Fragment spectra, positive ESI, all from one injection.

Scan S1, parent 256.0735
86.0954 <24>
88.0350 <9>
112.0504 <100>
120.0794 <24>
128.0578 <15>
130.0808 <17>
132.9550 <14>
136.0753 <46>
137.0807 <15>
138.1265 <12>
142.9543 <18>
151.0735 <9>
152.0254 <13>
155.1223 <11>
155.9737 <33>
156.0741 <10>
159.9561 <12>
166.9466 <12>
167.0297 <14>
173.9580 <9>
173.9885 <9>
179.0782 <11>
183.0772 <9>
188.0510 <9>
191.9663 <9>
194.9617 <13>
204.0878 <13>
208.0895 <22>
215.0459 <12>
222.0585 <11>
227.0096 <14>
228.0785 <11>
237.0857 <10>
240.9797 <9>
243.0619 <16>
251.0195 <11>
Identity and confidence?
Mass differences fit CO to 228.0785. Low-mass fragments fit 86.0954 C5H12N+. Candidate ion formulas, none certain: C10H14N3O3S+ (54% of fragment height). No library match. It comes off at 210 s.

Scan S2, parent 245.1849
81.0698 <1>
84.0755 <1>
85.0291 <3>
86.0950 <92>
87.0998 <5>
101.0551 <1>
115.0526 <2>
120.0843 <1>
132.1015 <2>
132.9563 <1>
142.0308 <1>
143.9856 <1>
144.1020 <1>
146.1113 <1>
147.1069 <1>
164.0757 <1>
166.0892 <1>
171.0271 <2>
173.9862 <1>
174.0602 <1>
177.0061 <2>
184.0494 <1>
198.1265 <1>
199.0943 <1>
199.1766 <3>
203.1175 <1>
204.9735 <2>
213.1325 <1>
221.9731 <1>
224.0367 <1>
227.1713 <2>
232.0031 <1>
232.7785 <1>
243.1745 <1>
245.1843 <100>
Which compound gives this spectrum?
Likely formula C12H24N2O3 ([M+H]+, ion C12H25N2O3+). Likely class: Carboxylic acids and derivatives. A better scan would help confirm this. (p = 0.84). It comes off at 222 s.
Structure candidates for C12H24N2O3 [M+H]+, most likely first: Leucylleucine, CC(C)CC(N)C(=O)NC(CC(C)C)C(=O)O (23%); H-Leu-Ile-OH, CCC(C)C(NC(=O)C(N)CC(C)C)C(=O)O (9%); H-Ile-Leu-OH, CCC(C)C(N)C(=O)NC(CC(C)C)C(=O)O (5%); Isoleucylisoleucine, CCC(C)C(N)C(=O)NC(C(=O)O)C(C)CC (4%); none of these (59%)

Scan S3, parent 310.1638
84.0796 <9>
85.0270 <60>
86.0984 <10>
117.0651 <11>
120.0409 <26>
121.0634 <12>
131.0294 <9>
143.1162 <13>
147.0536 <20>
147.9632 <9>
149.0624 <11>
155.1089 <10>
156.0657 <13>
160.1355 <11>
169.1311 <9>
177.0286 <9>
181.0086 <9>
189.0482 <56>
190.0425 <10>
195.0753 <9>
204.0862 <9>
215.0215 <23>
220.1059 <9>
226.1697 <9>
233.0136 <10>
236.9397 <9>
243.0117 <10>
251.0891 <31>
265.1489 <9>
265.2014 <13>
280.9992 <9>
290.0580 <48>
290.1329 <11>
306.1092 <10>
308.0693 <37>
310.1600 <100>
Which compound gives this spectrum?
Mass differences fit C3H9N to 251.0891. Ion formula probably C16H24NO5+. A better scan would help confirm this. It comes off at 221 s.

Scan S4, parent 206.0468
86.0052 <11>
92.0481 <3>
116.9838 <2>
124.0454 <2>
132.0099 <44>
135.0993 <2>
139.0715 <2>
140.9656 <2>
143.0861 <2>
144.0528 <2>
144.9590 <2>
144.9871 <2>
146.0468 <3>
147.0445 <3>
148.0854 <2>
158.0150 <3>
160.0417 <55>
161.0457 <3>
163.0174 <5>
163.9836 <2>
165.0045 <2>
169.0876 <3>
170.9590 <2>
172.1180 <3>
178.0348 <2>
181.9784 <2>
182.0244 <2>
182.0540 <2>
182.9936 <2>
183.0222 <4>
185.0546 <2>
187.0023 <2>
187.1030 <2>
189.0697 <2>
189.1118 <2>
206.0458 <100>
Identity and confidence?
Mass differences fit CH2O2 to 160.0417. Likely formula C7H11NO4S ([M+H]+, ion C7H12NO4S+). Likely class: Carboxylic acids and derivatives. (p = 0.88). It comes off at 214 s.
Structure candidates for C7H11NO4S [M+H]+, most likely first: 2-ethoxycarbonyl-1,3-thiazolidine-4-carboxylic acid, CCOC(=O)C1NC(C(=O)O)CS1 (18%); CC(C(=O)O)C1NC(C(=O)O)CS1 (in silico) (9%); none of these (73%)

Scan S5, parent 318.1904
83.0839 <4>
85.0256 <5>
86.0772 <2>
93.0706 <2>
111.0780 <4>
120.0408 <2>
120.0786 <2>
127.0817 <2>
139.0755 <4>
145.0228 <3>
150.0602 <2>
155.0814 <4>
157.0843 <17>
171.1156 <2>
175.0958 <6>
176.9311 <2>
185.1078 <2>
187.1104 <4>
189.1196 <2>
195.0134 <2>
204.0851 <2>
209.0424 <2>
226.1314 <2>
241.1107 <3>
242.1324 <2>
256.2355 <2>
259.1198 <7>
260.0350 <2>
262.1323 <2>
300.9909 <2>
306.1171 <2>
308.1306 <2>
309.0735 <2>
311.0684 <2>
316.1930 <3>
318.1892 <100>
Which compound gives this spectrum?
Likely formula C15H27NO6 ([M+H]+, ion C15H28NO6+). It comes off at 223 s.

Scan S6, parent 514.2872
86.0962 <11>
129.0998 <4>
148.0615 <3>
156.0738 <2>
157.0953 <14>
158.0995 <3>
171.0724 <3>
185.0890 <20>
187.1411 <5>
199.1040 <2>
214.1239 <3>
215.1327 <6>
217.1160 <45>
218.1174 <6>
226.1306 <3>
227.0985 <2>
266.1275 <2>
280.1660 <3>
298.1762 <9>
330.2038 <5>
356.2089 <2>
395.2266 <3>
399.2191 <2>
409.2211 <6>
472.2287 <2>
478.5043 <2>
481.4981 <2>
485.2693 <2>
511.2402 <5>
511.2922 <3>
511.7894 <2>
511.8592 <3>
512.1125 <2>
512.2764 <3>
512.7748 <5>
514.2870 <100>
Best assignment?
Ion formula probably C24H46NNaO7P+. This ion alone may not settle the call. It comes off at 224 s.

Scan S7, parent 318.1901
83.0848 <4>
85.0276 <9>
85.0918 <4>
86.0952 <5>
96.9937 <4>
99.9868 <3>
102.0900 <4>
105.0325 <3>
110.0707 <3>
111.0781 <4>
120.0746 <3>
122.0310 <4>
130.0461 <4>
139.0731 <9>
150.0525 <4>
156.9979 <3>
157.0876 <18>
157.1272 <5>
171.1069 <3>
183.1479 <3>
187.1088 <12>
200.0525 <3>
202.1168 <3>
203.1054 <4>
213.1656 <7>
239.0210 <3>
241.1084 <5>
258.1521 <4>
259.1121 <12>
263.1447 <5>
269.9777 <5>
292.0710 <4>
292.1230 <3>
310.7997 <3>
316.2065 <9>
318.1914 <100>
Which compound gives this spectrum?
Ion formula probably C15H28NO6+. A better scan would help confirm this. It comes off at 222 s.

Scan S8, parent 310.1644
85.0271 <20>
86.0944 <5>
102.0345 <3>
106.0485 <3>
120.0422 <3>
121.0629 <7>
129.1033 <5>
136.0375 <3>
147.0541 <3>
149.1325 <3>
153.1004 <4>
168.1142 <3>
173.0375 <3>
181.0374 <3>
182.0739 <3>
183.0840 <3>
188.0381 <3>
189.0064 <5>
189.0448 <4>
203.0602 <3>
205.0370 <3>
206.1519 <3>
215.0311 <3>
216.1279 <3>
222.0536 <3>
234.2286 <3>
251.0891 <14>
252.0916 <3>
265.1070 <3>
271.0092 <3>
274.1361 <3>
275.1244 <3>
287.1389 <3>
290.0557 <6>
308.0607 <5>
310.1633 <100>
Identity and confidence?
Mass differences fit C2H7N to 265.1070, C3H9N to 251.0891. Ion formula probably C16H24NO5+. A better scan would help confirm this. It comes off at 219 s.

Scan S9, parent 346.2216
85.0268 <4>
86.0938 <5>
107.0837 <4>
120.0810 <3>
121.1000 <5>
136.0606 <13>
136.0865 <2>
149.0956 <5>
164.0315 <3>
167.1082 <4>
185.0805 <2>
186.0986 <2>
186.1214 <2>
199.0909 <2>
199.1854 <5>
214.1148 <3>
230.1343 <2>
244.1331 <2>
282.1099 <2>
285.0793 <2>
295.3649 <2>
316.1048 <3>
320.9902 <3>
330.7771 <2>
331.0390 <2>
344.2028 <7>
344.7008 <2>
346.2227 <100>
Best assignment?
Ion formula probably C17H32NO6+. This spectrum alone may not be enough to confirm it. It comes off at 218 s.

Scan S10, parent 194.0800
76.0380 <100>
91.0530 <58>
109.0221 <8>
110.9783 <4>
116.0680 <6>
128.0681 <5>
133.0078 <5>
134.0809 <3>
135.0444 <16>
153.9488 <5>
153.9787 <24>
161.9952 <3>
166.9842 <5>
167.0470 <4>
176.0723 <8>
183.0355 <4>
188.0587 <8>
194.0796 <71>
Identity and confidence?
[M+H]+ of C10H11NO3; a weak lead is Phenylacetylglycine, O=C(O)CNC(=O)Cc1ccccc1 or something close to it. A better scan would help confirm this. (p = 0.56). It comes off at 219 s.
Structure candidates for C10H11NO3 [M+H]+, most likely first: Phenylacetylglycine, O=C(O)CNC(=O)Cc1ccccc1 (38%); none of these (62%)

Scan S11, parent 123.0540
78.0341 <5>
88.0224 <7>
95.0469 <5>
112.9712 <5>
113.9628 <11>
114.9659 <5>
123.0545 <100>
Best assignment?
Ion formula probably C6H7N2O+. A better scan would help confirm this. It comes off at 213 s.

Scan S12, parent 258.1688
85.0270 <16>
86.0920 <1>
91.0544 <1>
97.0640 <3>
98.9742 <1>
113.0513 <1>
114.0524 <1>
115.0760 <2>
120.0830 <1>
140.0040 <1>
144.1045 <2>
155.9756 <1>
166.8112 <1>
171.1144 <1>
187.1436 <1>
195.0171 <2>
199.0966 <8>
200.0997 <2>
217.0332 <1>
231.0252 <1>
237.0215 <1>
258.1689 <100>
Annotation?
Ion formula C13H24NO4+; adduct and structure open. A better scan would help confirm this. (p = 0.95). It comes off at 225 s.

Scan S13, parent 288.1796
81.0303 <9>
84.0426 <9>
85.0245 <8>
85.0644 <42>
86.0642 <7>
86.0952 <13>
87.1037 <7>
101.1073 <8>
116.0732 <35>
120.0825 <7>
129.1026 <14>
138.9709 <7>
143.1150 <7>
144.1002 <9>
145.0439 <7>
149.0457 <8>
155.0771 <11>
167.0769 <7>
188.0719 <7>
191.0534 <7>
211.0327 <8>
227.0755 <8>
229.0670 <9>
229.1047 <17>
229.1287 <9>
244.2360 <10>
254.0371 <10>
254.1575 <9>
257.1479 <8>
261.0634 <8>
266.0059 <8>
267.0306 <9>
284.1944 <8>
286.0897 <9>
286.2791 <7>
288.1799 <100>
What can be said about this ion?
Mass differences fit C3H9N to 229.1047. Ion formula probably C14H26NO5+. A better scan would help confirm this. It comes off at 210 s.

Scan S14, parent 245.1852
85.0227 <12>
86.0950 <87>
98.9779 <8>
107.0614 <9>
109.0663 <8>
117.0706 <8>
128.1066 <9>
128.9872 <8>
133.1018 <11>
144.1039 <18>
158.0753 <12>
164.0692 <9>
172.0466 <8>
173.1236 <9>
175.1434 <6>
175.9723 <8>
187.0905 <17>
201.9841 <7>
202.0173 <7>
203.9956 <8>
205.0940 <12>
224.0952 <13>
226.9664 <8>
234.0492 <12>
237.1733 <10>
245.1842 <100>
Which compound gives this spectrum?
Likely formula C12H24N2O3 ([M+H]+, ion C12H25N2O3+). It comes off at 224 s.

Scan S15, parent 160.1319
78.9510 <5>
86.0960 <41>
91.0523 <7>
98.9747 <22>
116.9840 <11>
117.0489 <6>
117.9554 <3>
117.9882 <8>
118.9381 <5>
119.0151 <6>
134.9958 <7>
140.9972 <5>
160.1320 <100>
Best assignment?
Ion formula probably C8H18NO2+. A better scan would help confirm this. It comes off at 222 s.

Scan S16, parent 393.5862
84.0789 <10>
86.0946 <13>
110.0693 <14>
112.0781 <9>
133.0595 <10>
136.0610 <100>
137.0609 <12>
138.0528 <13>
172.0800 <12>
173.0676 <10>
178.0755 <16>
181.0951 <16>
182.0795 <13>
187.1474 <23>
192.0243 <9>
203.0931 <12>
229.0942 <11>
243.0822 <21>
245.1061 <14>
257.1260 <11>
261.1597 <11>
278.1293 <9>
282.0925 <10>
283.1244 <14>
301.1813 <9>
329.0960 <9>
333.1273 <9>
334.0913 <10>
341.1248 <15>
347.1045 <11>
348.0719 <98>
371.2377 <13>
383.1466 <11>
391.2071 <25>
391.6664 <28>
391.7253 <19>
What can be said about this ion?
Low-mass fragments fit 86.0946 C5H12N+, 84.0789 C5H10N+. No formula scored well. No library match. It comes off at 219 s.

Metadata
Source: Mus musculus
Instrument: maXis
Preparation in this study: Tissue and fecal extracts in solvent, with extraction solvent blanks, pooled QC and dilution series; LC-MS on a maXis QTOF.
Dataset: CalTech murine model autism study
Accession: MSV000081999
